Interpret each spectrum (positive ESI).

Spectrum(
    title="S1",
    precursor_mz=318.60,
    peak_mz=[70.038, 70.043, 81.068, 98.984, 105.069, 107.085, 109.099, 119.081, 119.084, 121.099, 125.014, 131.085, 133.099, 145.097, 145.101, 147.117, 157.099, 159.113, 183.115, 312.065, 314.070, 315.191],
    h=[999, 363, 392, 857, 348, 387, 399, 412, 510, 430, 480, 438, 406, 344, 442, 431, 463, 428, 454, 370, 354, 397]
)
No confident match or formula. Retention 1545 s.

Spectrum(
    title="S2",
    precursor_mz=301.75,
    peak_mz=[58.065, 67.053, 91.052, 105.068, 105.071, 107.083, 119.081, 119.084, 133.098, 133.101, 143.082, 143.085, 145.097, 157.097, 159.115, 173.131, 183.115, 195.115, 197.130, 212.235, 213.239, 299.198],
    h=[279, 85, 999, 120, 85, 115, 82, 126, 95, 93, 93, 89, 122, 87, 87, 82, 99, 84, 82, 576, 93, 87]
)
Fragments with one fitting formula: 58.065 C3H8N+. Retention 1545 s.

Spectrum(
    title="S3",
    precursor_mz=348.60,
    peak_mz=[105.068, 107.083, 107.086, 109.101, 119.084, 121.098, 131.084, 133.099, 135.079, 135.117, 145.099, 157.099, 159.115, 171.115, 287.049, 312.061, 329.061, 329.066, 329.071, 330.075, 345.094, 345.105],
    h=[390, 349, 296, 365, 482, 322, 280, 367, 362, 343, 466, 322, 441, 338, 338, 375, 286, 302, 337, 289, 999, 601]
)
Fragments with one fitting formula: 135.117 C10H15+, 121.098 C4H13N2O2+. Retention 1545 s.

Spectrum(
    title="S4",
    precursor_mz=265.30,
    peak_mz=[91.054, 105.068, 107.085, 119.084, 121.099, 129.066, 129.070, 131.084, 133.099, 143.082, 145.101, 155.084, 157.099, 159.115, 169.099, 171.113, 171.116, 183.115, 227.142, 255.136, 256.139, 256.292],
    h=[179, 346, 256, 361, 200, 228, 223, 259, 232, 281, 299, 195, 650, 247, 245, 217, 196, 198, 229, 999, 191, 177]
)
Unassigned. Retention 1546 s.

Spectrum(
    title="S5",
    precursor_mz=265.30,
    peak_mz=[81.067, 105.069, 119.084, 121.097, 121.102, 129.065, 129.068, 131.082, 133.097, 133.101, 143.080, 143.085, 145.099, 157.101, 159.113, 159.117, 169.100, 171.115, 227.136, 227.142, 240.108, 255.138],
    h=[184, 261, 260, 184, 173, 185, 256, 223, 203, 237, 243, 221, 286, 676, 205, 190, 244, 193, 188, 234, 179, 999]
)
Not annotated. Retention 1546 s.

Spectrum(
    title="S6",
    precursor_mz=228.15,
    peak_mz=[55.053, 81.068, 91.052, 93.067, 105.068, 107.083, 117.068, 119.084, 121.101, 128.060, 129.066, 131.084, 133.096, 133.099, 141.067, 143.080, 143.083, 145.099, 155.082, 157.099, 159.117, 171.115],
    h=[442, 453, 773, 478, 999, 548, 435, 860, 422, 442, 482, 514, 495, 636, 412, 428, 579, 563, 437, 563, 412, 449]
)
Fragments with one fitting formula: 159.117 C12H15+. Retention 1545 s.

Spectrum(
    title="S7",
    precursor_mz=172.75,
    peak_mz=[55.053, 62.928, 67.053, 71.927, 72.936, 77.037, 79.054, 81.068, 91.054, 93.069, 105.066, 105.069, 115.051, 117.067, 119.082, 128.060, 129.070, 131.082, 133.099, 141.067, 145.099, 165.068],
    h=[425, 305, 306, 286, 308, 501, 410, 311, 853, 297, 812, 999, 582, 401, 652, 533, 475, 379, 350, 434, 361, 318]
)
No annotation. Retention 1546 s.

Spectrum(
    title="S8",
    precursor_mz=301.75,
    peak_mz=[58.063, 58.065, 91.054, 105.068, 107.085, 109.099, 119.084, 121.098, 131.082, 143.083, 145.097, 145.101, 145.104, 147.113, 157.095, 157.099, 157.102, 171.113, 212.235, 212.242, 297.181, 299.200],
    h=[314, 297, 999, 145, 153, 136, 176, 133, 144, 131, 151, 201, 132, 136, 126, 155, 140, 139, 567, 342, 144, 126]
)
Fragments with one fitting formula: 58.065 C3H8N+. Retention 1546 s.

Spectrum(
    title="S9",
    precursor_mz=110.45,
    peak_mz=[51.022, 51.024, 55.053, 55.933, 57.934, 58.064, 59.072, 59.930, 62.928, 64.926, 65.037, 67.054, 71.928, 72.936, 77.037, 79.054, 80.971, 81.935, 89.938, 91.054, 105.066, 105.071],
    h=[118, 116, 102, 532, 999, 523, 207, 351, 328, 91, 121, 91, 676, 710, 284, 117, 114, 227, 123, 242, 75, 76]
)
Unknown. Retention 1545 s.

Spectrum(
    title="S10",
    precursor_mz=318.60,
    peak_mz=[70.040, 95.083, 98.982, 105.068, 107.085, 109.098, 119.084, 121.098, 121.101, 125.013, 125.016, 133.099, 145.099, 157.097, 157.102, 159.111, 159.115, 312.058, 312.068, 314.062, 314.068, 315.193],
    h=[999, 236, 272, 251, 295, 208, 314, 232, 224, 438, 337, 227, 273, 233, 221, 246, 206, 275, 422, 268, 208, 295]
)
No confident match or formula. Retention 1546 s.

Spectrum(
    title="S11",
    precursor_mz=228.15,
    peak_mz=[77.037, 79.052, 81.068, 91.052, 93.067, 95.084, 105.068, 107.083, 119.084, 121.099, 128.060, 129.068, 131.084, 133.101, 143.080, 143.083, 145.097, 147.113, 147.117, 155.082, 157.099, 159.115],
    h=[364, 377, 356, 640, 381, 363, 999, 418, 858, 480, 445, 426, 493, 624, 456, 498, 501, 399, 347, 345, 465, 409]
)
Fragments with one fitting formula: 147.117 C11H15+. Retention 1546 s.

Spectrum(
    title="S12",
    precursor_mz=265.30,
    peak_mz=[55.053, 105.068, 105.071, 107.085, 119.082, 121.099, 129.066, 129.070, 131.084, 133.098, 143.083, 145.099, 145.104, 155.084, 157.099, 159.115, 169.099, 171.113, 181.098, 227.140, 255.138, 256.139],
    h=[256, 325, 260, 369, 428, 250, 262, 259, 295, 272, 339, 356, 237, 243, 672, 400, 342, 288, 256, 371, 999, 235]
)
Unassigned. Retention 1545 s.

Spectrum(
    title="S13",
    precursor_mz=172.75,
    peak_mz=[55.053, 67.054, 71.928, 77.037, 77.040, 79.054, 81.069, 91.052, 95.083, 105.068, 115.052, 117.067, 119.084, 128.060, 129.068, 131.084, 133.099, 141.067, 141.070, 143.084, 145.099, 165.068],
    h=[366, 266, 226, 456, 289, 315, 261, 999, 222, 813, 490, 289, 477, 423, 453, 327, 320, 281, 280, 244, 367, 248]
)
No annotation. Retention 1544 s.

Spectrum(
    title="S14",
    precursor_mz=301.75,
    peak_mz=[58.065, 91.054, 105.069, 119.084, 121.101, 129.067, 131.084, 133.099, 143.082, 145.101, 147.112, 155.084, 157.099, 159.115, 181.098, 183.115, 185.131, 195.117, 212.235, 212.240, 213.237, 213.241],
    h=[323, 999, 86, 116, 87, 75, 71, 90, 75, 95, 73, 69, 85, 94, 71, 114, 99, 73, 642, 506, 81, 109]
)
Fragments with one fitting formula: 58.065 C3H8N+. Retention 1545 s.

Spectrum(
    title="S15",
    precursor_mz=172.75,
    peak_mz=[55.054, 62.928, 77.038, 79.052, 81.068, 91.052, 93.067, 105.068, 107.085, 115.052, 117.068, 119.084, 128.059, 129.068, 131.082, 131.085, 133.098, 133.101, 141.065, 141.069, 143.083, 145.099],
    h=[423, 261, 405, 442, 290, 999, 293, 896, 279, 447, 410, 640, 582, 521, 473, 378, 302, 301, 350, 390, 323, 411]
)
Unassigned. Retention 1545 s.

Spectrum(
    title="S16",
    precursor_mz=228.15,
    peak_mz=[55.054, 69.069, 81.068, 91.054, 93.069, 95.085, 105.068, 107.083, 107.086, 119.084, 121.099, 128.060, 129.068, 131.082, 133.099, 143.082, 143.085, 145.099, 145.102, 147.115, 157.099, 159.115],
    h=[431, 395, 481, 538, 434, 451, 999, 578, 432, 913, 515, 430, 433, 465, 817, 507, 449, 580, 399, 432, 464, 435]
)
Fragments with one fitting formula: 95.085 C7H11+, 55.054 C4H7+. Retention 1546 s.

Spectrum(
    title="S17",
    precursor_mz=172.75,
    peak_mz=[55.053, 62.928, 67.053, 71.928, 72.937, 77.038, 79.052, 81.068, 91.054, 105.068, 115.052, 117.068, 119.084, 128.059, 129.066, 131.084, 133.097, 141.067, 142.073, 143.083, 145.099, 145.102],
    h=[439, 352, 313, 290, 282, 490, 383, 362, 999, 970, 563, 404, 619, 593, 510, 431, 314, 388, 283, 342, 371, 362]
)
No annotation. Retention 1546 s.

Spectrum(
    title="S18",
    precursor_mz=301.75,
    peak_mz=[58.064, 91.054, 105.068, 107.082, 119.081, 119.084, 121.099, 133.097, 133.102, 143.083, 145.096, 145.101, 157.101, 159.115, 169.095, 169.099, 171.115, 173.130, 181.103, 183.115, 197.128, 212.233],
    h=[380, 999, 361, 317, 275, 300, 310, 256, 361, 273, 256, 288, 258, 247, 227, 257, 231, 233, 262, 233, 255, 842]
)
Not annotated. Retention 1547 s.

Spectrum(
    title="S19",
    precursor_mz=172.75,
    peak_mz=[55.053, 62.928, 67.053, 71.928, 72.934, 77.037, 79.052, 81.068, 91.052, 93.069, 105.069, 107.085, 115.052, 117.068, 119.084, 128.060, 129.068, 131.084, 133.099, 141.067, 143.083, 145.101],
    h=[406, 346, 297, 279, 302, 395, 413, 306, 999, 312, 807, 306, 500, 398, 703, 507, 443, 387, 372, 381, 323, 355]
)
No confident match or formula. Retention 1547 s.

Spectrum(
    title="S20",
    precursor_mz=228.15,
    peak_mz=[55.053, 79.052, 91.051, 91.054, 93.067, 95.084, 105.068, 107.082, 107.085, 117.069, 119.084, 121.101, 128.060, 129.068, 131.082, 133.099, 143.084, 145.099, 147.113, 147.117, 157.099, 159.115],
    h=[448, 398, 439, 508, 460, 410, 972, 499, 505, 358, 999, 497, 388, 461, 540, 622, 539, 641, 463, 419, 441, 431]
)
Fragments with one fitting formula: 147.117 C11H15+, 107.082 C3H11N2O2+. Retention 1544 s.

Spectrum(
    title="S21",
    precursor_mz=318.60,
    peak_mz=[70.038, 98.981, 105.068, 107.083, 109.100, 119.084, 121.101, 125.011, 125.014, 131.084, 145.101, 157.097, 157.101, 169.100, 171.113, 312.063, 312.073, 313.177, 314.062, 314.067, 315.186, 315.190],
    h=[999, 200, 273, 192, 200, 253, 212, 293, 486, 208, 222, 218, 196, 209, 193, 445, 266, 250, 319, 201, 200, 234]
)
No confident match or formula. Retention 1547 s.

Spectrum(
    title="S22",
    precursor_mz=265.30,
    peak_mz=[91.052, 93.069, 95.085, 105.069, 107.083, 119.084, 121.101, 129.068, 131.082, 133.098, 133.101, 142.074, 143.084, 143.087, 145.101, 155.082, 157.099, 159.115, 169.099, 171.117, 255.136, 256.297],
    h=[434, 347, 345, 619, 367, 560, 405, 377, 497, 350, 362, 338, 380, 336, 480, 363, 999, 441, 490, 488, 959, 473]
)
Unassigned. Retention 1544 s.

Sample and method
Source given for the study: Water
Material: river water passive sampler extract
Method: in-house method, reversed-phase LC-HRMS
Accession: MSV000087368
